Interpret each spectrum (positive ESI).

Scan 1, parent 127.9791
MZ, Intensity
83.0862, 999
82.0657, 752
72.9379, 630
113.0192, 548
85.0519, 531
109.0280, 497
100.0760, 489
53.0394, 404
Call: Reads as iron adduct ion (FeC3H6NO+). This scan alone may not settle the call. It comes off at 19.6 min. Energy setting: 30.

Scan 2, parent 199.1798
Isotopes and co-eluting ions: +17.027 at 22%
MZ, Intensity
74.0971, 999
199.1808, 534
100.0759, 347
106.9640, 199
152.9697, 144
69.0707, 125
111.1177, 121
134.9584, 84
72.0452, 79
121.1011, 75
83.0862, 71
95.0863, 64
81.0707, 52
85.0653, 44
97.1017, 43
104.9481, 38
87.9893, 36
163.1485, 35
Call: Likely formula C11H22N2O ([M+H]+, ion C11H23N2O+). It comes off at 19.6 min. Energy setting: 30.
Peaks:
  69.0707: C5H9+
  72.0452: C3H6NO+
  74.0971: C4H12N+
  81.0707: C6H9+
  83.0862: C6H11+
  85.0653: C5H9O+
  95.0863: C7H11+
  97.1017: C7H13+
  100.0759: C5H10NO+ (loss of C6H13N)
  111.1177: C8H15+ (loss of C3H8N2O)
  121.1011: C9H13+ (loss of C2H10N2O)
  199.1808: precursor
Structure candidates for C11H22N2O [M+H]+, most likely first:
  20% 3-cyclohexyl-1,1-diethylurea, CCN(CC)C(=O)NC1CCCCC1
  80% not listed

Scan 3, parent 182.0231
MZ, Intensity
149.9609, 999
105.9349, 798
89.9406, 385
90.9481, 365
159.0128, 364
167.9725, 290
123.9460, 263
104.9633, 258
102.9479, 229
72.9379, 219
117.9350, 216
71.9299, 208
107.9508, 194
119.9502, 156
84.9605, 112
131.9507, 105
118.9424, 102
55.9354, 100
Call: Likely inorganic or metal-containing ion. It comes off at 19.6 min. Energy setting: 30.

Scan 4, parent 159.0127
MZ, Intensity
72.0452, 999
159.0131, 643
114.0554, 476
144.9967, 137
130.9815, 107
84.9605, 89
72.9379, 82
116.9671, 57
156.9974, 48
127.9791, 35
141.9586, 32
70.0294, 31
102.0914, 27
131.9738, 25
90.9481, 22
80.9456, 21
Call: Losses from the precursor: C2H4 to 130.9815. It comes off at 19.6 min. Energy setting: 30.

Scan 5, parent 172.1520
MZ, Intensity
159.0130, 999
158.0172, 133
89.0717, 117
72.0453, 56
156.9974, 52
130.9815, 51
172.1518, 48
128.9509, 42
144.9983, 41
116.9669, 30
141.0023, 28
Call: The ion is C9H19N2O+. What was isolated is the M+1 isotope of that ion. The spectrum may be mixed. It comes off at 19.6 min. Energy setting: 30.

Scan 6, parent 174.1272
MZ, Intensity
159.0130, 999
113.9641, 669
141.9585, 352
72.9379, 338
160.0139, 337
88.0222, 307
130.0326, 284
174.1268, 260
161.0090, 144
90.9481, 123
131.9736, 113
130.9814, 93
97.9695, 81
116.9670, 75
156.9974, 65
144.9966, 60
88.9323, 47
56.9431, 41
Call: Tentative composition C12H16N+. This spectrum alone may not be enough to confirm it. Some main peaks are unassigned, so the spectrum may be mixed. The spectrum may be mixed. It comes off at 19.6 min. Energy setting: 30.

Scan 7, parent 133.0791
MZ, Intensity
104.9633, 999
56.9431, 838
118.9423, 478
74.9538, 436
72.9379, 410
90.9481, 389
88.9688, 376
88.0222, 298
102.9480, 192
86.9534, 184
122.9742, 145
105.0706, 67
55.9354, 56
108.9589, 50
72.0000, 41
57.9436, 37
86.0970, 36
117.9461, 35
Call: Likely inorganic or metal-containing ion. The spectrum may be mixed. It comes off at 19.6 min. Energy setting: 30.

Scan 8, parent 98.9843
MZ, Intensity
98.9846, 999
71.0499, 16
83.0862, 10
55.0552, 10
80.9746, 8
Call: The ion is C2H4KO2+. Possibly formed in the source. It comes off at 19.6 min. Energy setting: 30.

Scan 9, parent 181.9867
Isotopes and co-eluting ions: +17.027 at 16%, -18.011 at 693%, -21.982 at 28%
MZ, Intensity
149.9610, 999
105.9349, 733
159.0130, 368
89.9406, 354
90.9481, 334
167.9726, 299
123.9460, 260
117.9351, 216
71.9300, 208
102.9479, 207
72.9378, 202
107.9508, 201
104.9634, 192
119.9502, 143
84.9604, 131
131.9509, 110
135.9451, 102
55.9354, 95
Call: Likely inorganic or metal-containing ion. It comes off at 19.6 min. Energy setting: 30.

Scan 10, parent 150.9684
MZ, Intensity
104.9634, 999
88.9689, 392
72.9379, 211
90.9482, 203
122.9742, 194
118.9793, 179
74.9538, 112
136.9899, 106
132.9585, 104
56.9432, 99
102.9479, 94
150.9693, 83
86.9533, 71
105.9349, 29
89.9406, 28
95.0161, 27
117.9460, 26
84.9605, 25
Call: Likely inorganic or metal-containing ion. It comes off at 19.6 min. Energy setting: 30.

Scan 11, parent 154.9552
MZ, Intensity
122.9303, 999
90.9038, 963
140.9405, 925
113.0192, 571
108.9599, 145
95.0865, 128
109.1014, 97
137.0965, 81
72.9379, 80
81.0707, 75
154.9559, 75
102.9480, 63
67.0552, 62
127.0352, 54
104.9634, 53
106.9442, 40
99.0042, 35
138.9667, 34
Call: Losses from the precursor: CH4O to 122.9303. It comes off at 19.6 min. Energy setting: 30.

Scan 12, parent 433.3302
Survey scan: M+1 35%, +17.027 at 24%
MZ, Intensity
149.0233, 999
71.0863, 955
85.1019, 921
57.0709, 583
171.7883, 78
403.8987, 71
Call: Likely formula C27H44O4 ([M+H]+, ion C27H45O4+). Class: Benzene and substituted derivatives. It comes off at 19.6 min. Energy setting: 30.
Peaks:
  57.0709: C4H9+
  71.0863: C5H11+
  85.1019: C6H13+
  149.0233: C8H5O3+
Structure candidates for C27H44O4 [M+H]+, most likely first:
  14% CC(C)CCCCCCCOC(=O)c1ccccc1C(=O)OCCCCCCC(C)C
  9% 2-O-decyl 1-O-nonyl benzene-1,2-dicarboxylate, CCCCCCCCCCOC(=O)c1ccccc1C(=O)OCCCCCCCCC
  77% not listed

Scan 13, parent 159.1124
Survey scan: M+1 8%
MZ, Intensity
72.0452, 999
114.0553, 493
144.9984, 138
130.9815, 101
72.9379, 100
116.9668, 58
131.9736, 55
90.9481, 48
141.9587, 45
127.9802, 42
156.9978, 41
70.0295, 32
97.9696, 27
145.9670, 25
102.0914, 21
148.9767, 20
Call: [M+H]+ of C7H14N2O2; a weak lead is N,N-dimethylmorpholine-4-carboxamide, CN(C)C(=O)N1CCOCC1 or something close to it. It comes off at 19.6 min. Energy setting: 30.
Peaks:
  72.0452: C3H6NO+ (loss of C4H9NO)
  114.0553: C5H8NO2+ (loss of C2H7N)
Structure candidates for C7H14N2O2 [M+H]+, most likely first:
  48% N,N-dimethylmorpholine-4-carboxamide, CN(C)C(=O)N1CCOCC1
  52% not listed

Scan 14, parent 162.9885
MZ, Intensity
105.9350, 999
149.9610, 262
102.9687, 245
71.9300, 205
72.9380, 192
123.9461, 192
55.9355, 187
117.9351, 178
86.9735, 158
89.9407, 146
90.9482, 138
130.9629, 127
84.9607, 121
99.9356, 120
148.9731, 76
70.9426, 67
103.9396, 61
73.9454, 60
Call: Likely inorganic or metal-containing ion. It comes off at 19.6 min. Energy setting: 30.

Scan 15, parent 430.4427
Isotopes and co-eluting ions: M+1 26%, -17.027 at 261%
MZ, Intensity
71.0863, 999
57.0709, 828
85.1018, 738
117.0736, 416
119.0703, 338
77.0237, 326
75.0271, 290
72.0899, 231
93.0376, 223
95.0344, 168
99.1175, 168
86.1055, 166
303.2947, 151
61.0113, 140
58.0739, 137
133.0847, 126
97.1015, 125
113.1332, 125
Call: Fragments with one fitting formula: 119.0703 C5H11O3+, 113.1332 C8H17+, 99.1175 C7H15+, 97.1015 C7H13+, 85.1018 C6H13+, 77.0237 C2H5O3+, 71.0863 C5H11+. It comes off at 19.6 min. Energy setting: 30.

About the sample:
Organism or sample type: Homo sapiens
MS platform: Agilent 6545 QTOF
Strain: MDA-MB-231
Genotype: KDM2B knockdown (shKDM2B)
Extract: 80% methanol
Material: breast cancer cells
Sample: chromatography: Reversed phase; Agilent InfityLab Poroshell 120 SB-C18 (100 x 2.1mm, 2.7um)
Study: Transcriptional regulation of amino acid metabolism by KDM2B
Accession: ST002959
